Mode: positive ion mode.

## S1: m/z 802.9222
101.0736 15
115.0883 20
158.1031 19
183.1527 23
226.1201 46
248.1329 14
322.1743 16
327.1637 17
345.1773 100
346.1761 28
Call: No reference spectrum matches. Formula: undetermined. Fragments with one fitting formula: 115.0883 C5H11N2O+. Observed at 3.5 min.

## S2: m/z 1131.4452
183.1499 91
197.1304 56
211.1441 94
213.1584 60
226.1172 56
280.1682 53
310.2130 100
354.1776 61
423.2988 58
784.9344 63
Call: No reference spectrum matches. Formula: undetermined. Observed at 4.6 min.

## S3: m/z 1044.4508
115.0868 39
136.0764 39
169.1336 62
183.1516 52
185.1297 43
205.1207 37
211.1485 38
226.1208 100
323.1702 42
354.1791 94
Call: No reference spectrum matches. Formula: undetermined. Fragments with one fitting formula: 115.0868 C5H11N2O+. Observed at 4.7 min.

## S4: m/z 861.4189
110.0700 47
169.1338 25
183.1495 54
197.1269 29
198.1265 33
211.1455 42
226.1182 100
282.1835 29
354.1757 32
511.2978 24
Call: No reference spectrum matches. Formula: undetermined. Observed at 4.9 min.

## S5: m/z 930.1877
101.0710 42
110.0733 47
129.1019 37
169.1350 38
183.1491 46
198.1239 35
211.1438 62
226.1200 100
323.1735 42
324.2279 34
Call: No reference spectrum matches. Formula: undetermined. Fragments with one fitting formula: 101.0710 C4H9N2O+. Observed at 4.9 min.

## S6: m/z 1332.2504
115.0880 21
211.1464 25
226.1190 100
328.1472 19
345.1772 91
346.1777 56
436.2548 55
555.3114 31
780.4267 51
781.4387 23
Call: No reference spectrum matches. Formula: undetermined. Fragments with one fitting formula: 115.0880 C5H11N2O+. Observed at 5.0 min.

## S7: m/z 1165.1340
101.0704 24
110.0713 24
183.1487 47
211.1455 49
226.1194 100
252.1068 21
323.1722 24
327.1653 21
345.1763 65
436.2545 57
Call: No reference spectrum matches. Formula: undetermined. Fragments with one fitting formula: 101.0704 C4H9N2O+. Observed at 5.0 min.

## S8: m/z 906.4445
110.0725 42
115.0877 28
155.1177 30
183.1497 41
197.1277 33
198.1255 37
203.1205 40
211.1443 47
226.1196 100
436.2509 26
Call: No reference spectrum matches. Formula: undetermined. Fragments with one fitting formula: 115.0877 C5H11N2O+. Observed at 5.1 min.

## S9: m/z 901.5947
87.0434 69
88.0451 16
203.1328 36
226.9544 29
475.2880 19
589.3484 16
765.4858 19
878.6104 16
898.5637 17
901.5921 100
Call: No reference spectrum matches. Formula: undetermined. Fragments with one fitting formula: 87.0434 C4H7O2+. Observed at 10.7 min.

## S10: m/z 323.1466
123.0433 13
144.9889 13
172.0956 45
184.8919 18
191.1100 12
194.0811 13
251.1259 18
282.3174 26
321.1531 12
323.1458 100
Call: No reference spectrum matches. Formula: undetermined. Observed at 12.0 min.

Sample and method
Organism: Homo sapiens
Instrument: maXis
This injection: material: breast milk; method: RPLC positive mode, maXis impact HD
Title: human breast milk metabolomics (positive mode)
